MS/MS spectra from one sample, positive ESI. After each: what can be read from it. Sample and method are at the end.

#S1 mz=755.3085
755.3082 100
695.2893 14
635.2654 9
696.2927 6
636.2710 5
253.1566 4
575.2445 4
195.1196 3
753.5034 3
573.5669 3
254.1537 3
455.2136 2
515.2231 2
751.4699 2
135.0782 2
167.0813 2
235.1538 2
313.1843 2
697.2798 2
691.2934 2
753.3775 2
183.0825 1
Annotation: Ion formula probably C34H52NaO17+. Estimated probability 0.57. tR 3.8 min.
Peak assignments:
755.3082: C34H52NaO17+ (precursor)
691.2934: C33H48NaO14+
575.2445: C28H40NaO11+
515.2231: C26H36NaO9+
455.2136: C19H35O12+
313.1843: C13H29O8+
235.1538: C11H23O5+

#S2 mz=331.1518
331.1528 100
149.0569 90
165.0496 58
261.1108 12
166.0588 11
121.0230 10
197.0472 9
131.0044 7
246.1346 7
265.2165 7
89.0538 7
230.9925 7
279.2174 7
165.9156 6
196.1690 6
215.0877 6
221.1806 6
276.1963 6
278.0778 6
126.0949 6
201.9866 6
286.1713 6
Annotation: Ion formula probably C19H23O5+. This spectrum alone may not be enough to confirm it. Much of the strong signal is not assigned to this ion. tR 3.7 min.

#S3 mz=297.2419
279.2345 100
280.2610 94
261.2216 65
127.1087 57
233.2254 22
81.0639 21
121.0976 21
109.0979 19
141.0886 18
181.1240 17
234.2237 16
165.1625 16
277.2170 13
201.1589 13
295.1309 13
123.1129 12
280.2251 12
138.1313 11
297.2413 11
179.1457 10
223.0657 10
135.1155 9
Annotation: Ion formula probably C18H33O3+. Much of the strong signal is not assigned to this ion. tR 3.8 min.

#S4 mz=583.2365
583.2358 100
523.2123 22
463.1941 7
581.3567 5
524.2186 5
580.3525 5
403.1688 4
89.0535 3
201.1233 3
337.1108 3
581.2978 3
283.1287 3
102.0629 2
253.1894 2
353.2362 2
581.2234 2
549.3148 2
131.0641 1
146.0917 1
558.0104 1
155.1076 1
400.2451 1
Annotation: Ion formula probably C26H40NaO13+. A better scan would help confirm this. Estimated probability 0.76. tR 3.6 min.
Peak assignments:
583.2358: C26H40NaO13+ (precursor)
523.2123: C24H36NaO11+
403.1688: C20H28NaO7+
201.1233: C12H18NaO+
155.1076: C9H15O2+

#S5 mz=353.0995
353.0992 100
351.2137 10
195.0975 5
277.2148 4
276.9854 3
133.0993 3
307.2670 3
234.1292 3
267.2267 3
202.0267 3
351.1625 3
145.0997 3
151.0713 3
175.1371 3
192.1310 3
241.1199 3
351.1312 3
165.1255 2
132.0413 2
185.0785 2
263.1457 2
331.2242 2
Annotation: Ion formula probably C18H18NaO6+. This ion alone may not settle the call. tR 3.7 min.

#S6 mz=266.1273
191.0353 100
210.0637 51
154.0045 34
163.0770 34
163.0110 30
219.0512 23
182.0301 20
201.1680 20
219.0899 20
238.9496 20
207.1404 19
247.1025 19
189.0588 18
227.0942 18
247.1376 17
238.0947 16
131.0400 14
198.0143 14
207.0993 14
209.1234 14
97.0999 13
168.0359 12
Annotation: Losses from the precursor: C2H4 to 238.0947, C4H8 to 210.0637. Small ions: 97.0999 C7H13+. No confident formula. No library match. tR 3.9 min.

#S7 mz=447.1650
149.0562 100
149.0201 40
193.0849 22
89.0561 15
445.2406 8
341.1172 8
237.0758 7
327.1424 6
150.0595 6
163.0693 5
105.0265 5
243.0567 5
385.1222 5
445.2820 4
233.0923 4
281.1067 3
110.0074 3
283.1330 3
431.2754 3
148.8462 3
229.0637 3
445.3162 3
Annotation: Ion formula probably C23H27O9+. A better scan would help confirm this. Much of the strong signal is not assigned to this ion. tR 3.7 min.

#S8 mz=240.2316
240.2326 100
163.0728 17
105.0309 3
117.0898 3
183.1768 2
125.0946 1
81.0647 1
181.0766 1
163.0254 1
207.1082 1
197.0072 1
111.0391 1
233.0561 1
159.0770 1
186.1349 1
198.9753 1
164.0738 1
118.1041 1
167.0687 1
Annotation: Ion formula probably C15H30NO+. May be an in-source fragment. tR 3.6 min.

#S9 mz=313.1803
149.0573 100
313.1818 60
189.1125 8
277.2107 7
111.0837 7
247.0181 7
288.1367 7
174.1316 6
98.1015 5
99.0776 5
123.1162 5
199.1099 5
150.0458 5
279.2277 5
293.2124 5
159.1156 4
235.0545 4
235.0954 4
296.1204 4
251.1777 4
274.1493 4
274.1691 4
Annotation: Ion formula probably C20H25O3+. Estimated probability 0.55. tR 3.7 min.
Peak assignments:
313.1818: C20H25O3+ (precursor)
251.1777: C19H23+
199.1099: C14H15O+
159.1156: C12H15+
149.0573: C9H9O2+
123.1162: C9H15+

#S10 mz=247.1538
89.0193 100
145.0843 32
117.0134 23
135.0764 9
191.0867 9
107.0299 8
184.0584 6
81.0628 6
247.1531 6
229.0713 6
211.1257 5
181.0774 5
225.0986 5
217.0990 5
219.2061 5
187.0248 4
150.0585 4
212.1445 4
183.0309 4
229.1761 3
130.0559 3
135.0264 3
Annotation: Ion formula probably C12H23O5+. A better scan would help confirm this. Much of the strong signal is not assigned to this ion. tR 3.9 min.

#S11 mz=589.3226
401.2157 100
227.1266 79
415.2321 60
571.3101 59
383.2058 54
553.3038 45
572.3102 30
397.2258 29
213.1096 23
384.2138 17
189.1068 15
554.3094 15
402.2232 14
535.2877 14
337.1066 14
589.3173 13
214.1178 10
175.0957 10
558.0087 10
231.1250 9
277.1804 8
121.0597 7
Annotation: Ion formula probably C29H49O12+. tR 3.9 min.
Peak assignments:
589.3173: C29H49O12+ (precursor)
571.3101: C29H47O11+
553.3038: C29H45O10+
535.2877: C29H43O9+
415.2321: C21H35O8+
401.2157: C20H33O8+
383.2058: C20H31O7+
277.1804: C17H25O3+
227.1266: C12H19O4+
213.1096: C11H17O4+
175.0957: C8H15O4+

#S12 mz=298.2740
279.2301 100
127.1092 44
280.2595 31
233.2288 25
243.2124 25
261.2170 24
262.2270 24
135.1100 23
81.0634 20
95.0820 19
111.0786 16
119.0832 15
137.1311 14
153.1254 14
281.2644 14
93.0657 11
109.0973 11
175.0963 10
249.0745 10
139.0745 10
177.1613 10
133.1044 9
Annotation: Ion formula probably C18H36NO2+. Much of the strong signal is not assigned to this ion. tR 3.8 min.

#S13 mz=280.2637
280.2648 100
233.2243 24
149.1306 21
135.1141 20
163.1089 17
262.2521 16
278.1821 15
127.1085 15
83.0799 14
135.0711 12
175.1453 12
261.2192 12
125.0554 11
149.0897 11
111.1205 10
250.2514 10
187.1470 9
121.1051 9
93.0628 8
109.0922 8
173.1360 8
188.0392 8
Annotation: Ion formula probably C18H34NO+. tR 3.9 min.

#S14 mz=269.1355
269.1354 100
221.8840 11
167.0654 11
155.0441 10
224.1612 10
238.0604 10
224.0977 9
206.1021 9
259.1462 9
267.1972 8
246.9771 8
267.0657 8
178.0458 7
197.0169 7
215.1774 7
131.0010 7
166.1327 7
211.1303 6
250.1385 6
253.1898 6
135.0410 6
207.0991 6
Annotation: Ion formula probably C14H21O5+. A better scan would help confirm this. tR 3.8 min.

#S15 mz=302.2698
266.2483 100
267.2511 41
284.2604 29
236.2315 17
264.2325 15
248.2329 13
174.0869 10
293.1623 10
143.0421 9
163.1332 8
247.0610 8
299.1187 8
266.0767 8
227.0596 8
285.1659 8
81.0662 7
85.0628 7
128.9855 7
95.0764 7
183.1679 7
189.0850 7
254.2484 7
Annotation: Ion formula probably C17H36NO3+. tR 3.7 min.

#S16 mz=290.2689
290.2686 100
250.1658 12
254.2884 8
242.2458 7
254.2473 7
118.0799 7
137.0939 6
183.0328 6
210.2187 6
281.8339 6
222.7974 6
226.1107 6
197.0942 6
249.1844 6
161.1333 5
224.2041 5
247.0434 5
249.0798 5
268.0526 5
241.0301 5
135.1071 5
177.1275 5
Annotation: Ion formula probably C16H36NO3+. A better scan would help confirm this. tR 3.8 min.

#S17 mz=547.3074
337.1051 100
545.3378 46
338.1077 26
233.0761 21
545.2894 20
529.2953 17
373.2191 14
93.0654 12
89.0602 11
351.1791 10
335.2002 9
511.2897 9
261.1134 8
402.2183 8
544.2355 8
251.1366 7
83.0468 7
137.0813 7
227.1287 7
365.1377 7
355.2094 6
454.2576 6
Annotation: Losses from the precursor: H2O to 529.2953. Small ions: 89.0602 C4H9O2+. No confident formula. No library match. tR 3.7 min.

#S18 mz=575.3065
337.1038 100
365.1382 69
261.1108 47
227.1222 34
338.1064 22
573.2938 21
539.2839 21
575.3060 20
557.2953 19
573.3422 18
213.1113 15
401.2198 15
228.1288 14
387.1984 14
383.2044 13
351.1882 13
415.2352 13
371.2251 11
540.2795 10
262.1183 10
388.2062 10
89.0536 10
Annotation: The ion is C28H47O12+. A better scan would help confirm this. Much of the strong signal is not assigned to this ion. tR 3.8 min.

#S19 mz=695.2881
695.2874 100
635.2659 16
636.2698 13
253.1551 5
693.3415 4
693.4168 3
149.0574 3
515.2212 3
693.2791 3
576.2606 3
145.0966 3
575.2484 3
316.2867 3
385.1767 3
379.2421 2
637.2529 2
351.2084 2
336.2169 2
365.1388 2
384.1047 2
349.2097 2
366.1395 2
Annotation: Ion formula probably C32H48NaO15+. Estimated probability 0.62. tR 3.8 min.
Peak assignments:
695.2874: C32H48NaO15+ (precursor)
515.2212: C26H36NaO9+
349.2097: C22H30NaO2+

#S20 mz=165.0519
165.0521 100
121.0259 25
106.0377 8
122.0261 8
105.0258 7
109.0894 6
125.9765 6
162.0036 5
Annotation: Ion formula probably C7H10NaO3+. A better scan would help confirm this. Estimated probability 0.73. tR 3.7 min.
Peak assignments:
165.0521: C7H10NaO3+ (precursor)
121.0259: C5H6NaO2+
Possible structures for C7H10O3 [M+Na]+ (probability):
5-Ethyl-3-hydroxy-4-methyl-2(5H)-furanone, (+)-, CCC1OC(=O)C(O)=C1C, p=0.21
other, p=0.79

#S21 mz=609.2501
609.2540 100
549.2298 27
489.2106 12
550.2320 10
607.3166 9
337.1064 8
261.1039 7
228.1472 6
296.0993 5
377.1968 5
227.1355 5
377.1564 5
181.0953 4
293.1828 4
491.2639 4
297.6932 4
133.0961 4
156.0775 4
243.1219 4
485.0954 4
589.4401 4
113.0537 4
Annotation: Ion C28H42NaO13+, likely [M+Na]+ of C28H42O13; structure open. A better scan would help confirm this. Estimated probability 0.89. tR 3.7 min.
Peak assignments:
609.2540: C28H42NaO13+ (precursor)
377.1968: C21H29O6+
337.1064: C11H22NaO10+
243.1219: C12H19O5+

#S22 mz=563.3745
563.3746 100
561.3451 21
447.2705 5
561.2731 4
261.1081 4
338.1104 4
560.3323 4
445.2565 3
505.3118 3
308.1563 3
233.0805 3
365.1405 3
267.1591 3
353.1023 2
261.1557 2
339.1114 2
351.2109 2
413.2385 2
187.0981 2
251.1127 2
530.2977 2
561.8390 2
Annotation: Ion formula probably C27H56NaO10+. This ion alone may not settle the call. tR 3.8 min.

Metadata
Organism or sample type: Homo sapiens
Mass spectrometer: maXis
Study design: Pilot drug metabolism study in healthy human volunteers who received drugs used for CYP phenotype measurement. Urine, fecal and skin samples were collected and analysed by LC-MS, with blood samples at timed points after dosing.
Sample metadata: clinical group: healthy; material: skin
Dataset: DrugMetabolism
